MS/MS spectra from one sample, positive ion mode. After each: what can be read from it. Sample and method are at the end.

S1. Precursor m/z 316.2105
149.0593 100 C9H9O2+
316.2119 51 C16H30NO5+ (precursor)
102.0914 20 C5H12NO+
150.0620 9
105.0327 7 C7H5O+
123.1163 3
84.0831 2
281.1016 2
Annotation: C16H30NO5+; most likely C16H29NO5 as [M+H]+. No structure assigned. This scan alone may not settle the call. Elutes at 1.9 min.
Chance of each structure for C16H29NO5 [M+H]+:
  COC(=O)CCC(=O)OCCN1C(C)(C)CC(O)CC1(C)C, p=0.15
  COC(=O)CCC(=O)OC1CC(C)(C)N(CCO)C(C)(C)C1 (in silico), p=0.04
  none of these, p=0.81

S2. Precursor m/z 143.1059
143.1058 100 C8H15O2+ (precursor)
125.0954 57 C8H13O+
107.0851 16 C8H11+
97.1022 11
85.0653 9 C5H9O+
83.0878 7
113.9664 4
126.1015 3
79.0546 3 C6H7+
131.9735 2
129.0474 1
84.0871 1
114.9648 1
118.0445 1
83.0455 1
139.0333 1
Annotation: C8H15O2+; most likely C8H14O2 as [M+H]+. No structure assigned. This scan alone may not settle the call. Elutes at 0.9 min.
Chance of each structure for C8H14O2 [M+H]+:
  gamma-Octanolactone, CCCCC1CCC(=O)O1, p=0.09
  3,6-Octanedione, CCC(=O)CCC(=O)CC, p=0.04
  6-methylheptane-2,5-dione, CC(=O)CCC(=O)C(C)C, p=0.03
  3-methylheptane-2,6-dione, CC(=O)CCC(C)C(C)=O, p=0.03
  2,5-Octanedione, CCCC(=O)CCC(C)=O, p=0.03
  none of these, p=0.78

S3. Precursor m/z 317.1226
149.0600 100 C9H9O2+
150.0638 12
197.0831 11
209.0806 10 C11H13O4+
263.0891 8
281.1035 8
194.0558 7
102.0872 5
182.0562 5
185.0813 5 C9H13O4+
105.0326 4
251.0911 4
227.0939 3
123.1149 3
167.0712 3
170.0561 2
148.9951 2
176.0872 2
Annotation: C14H21O8+; most likely C14H20O8 as [M+H]+. No structure assigned. This scan alone may not settle the call. Elutes at 2.0 min.

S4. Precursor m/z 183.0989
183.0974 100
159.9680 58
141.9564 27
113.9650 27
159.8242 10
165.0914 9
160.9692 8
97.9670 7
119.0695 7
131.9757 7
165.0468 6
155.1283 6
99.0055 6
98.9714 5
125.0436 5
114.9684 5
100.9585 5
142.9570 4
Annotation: Likely inorganic or metal-containing ion. Elutes at 0.9 min.

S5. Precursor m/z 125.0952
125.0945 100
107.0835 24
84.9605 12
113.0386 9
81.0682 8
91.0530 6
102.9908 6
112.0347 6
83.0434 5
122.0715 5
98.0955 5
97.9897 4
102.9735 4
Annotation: Composition C8H13O+; not identified further. This scan alone may not settle the call. Elutes at 0.9 min.

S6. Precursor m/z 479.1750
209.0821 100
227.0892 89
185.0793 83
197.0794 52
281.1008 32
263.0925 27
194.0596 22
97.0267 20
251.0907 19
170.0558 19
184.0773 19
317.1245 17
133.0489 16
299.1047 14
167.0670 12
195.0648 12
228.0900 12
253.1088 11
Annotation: Composition C20H31O13+; not identified further. This scan alone may not settle the call. Elutes at 2.0 min.

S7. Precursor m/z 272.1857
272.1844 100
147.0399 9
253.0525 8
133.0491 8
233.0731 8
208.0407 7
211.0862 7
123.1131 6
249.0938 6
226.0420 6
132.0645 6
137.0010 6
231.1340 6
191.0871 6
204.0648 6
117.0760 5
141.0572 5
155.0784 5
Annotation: Tentative composition C14H26NO4+. This scan alone may not settle the call. Elutes at 2.1 min.

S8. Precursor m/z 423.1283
291.0874 100 C15H15O6+
139.0399 29
123.0421 18
143.0458 12
165.0549 11 C9H9O3+
292.0828 8
390.3091 8
173.1551 8
151.0355 7
154.9390 7
339.2045 6
342.0811 6
169.0511 6
119.0484 5 C8H7O+
147.0403 5
331.1956 5
207.0574 5
223.1118 5 C16H15O+
Annotation: [M+H]+ of C20H22O10; probably Oc1ccc(C2Oc3cc(OC4OCC(O)C(O)C4O)cc(O)c3CC2O)cc1O or a near isomer. Likely class: Flavonoids. Elutes at 1.4 min.
Chance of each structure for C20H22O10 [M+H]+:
  Oc1ccc(C2Oc3cc(OC4OCC(O)C(O)C4O)cc(O)c3CC2O)cc1O, p=0.15
  OCC1OC(Oc2cc(O)c3c(c2)OC(c2ccc(O)c(O)c2)C(O)C3)C(O)C1O, p=0.14
  OCC1OC(OC2Cc3c(O)cc(O)cc3OC2c2ccc(O)c(O)c2)C(O)C1O, p=0.05
  Oc1cc(O)c2c(c1)OC(c1ccc(O)c(O)c1)C(OC1OCC(O)C(O)C1O)C2, p=0.03
  none of these, p=0.63

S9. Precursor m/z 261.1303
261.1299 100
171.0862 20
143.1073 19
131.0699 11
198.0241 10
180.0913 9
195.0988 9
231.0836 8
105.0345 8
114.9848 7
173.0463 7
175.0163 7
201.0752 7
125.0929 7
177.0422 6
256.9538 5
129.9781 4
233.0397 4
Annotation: Tentative composition C10H22NaO6+. This ion alone may not settle the call. Elutes at 1.0 min.

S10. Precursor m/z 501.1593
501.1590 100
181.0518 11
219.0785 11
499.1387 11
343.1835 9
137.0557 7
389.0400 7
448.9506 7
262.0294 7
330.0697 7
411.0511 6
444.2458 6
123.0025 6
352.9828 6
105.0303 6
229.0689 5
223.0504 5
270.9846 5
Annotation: Tentative composition C20H30NaO13+. This scan alone may not settle the call. Elutes at 1.9 min.

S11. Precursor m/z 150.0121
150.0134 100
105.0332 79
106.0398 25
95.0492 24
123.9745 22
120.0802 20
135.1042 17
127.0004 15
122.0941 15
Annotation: No annotation. Elutes at 1.4 min.

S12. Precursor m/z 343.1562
163.0749 100 C10H11O2+
105.0317 14
271.9373 10
144.0647 8
283.0127 6
77.0387 5 C6H5+
150.0614 4
262.8979 4
283.0857 4
223.9919 4
286.0229 4
116.9658 4
164.9227 4
205.0573 4
160.9935 3
222.0194 3
164.0148 3
299.8824 3
Annotation: [M+H]+ of C20H22O5; best candidate, uncertain: Di(propylene glycol) dibenzoate, CC(COCC(C)OC(=O)c1ccccc1)OC(=O)c1ccccc1. This scan alone may not settle the call. Elutes at 0.8 min.
Chance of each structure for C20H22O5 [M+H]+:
  Di(propylene glycol) dibenzoate, CC(COCC(C)OC(=O)c1ccccc1)OC(=O)c1ccccc1, p=0.52
  2-(2-benzoyloxypropoxy)propyl benzoate, CC(COC(=O)c1ccccc1)OCC(C)OC(=O)c1ccccc1, p=0.09
  3-(3-benzoyloxypropoxy)propyl benzoate, O=C(OCCCOCCCOC(=O)c1ccccc1)c1ccccc1, p=0.08
  2-(1-benzoyloxypropan-2-yloxy)propyl benzoate, CC(COC(=O)c1ccccc1)OC(C)COC(=O)c1ccccc1, p=0.07
  none of these, p=0.24

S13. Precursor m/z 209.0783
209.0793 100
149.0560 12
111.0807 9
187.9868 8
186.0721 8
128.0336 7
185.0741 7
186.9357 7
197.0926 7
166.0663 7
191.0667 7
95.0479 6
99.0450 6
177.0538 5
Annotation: Tentative composition C9H14NaO4+. This scan alone may not settle the call. Elutes at 2.0 min.

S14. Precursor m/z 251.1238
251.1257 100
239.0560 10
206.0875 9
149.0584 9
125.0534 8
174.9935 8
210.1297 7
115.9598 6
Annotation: Tentative composition C12H20NaO4+. This scan alone may not settle the call. Elutes at 1.9 min.

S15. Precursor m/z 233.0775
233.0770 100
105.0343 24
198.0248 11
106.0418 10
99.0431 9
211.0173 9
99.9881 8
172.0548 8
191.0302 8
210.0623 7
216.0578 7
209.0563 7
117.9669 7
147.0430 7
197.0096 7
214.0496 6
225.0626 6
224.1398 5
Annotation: Tentative composition C11H14NaO4+. This ion alone may not settle the call. Elutes at 1.5 min.

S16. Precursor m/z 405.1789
245.0678 100 C13H11NO4+•
217.0713 76
263.0807 71 C16H11N2O2+
359.1759 31 C23H23N2O2+
149.0590 30 C9H9O2+
199.0634 28 C12H9NO2+•
405.1817 20 C24H25N2O4+ (precursor)
235.0937 11
88.1125 11 C5H14N+
377.0576 8
251.1068 8 C17H15O2+
219.0803 8 C16H11O+
262.0813 7
128.9884 7
129.0215 7
261.0656 7 C16H9N2O2+
209.0694 7
265.0485 6 C16H9O4+
Annotation: Tentative composition C24H25N2O4+. This scan alone may not settle the call. Elutes at 1.0 min.

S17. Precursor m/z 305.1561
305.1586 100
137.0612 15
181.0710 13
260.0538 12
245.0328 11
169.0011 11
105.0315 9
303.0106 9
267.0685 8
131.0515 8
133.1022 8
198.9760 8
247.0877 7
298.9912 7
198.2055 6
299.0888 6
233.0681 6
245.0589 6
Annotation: Composition C12H26NaO7+; not identified further. This ion alone may not settle the call. Elutes at 1.7 min.

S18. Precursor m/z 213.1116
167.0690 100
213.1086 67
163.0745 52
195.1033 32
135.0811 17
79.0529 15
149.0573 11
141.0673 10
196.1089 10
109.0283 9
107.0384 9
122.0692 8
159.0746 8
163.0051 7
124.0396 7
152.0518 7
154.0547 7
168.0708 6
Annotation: Neutral losses: C2H6O to 167.0690. By mass alone: 135.0811 C9H11O+. Elutes at 2.0 min.

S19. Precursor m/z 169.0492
169.0483 100 C8H9O4+ (precursor)
126.0313 23 C6H6O3+•
141.0536 22 C7H9O3+
109.0294 4
121.1181 3
141.0143 3
111.0045 3
84.9599 2
125.9856 2
83.0496 2 C5H7O+
139.0263 2
104.9607 2
152.0667 1
108.0072 1
142.0551 1
Annotation: [M+H]+ of C8H8O4; a weak lead is 2,6-Dimethoxyquinone, COC1=CC(=O)C=C(OC)C1=O or something close to it. Elutes at 1.7 min.
Chance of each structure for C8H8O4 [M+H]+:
  2,6-Dimethoxyquinone, COC1=CC(=O)C=C(OC)C1=O, p=0.39
  3-methoxy-6-methylcyclohex-5-ene-1,2,4-trione, COC1C(=O)C=C(C)C(=O)C1=O, p=0.08
  2-hydroxy-5-methoxy-3-methylcyclohexa-2,5-diene-1,4-dione, COC1=CC(=O)C(O)=C(C)C1=O, p=0.05
  none of these, p=0.48

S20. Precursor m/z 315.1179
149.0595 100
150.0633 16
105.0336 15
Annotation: Formula candidates: C13H19N2O7+ (score 0.29, explains 78%). Elutes at 1.1 min.

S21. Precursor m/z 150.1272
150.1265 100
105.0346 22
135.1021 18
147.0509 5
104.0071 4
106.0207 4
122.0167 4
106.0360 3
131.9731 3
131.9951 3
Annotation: Tentative composition C10H16N+. This scan alone may not settle the call. Elutes at 2.0 min.

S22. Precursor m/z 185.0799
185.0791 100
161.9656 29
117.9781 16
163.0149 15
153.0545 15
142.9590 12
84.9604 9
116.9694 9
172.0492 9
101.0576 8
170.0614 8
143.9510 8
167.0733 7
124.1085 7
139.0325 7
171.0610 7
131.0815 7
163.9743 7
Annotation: Neutral losses: CH4O to 153.0545. By mass alone: 153.0545 C8H9O3+, 131.0815 C5H11N2O2+. Elutes at 1.9 min.

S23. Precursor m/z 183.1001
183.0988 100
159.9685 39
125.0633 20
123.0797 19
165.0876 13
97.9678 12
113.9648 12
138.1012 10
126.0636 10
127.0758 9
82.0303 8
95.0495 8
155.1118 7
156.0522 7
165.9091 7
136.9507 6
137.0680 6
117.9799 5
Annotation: Neutral losses: C2H4O2 to 123.0797. By mass alone: 127.0758 C7H11O2+, 95.0495 C6H7O+. Elutes at 1.5 min.

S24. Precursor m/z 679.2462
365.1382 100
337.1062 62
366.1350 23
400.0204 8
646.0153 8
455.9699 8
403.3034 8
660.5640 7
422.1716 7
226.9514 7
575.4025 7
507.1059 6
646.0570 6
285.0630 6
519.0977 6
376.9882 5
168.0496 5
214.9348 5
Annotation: Tentative composition C35H35N8O5S+. This scan alone may not settle the call. Elutes at 1.3 min.
Chance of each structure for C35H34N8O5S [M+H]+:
  [C-]#[N+]C(=Cc1cc2c(s1)-c1ccc(N(C)CCOC(=O)NCc3ccc(COc4nc(N)nc5nc[nH]c45)cc3)cc1C2(C)C)C(=O)OC, p=0.20
  COC(=O)C(C#N)=Cc1cc2c(s1)-c1ccc(N(C)CCOC(=O)NCc3ccc(COc4nc(N)nc5nc[nH]c45)cc3)cc1C2(C)C, p=0.09
  none of these, p=0.71

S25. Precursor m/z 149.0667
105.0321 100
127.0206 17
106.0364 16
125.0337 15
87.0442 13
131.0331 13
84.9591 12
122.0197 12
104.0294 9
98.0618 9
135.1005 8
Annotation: By mass alone: 87.0442 C4H7O2+. Elutes at 1.8 min.

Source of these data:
Species: Homo sapiens
Mass spectrometer: maXis
Material: feces
Dataset: Danone fermentation study
Tags: fecal, fermentation, fermented foods
MassIVE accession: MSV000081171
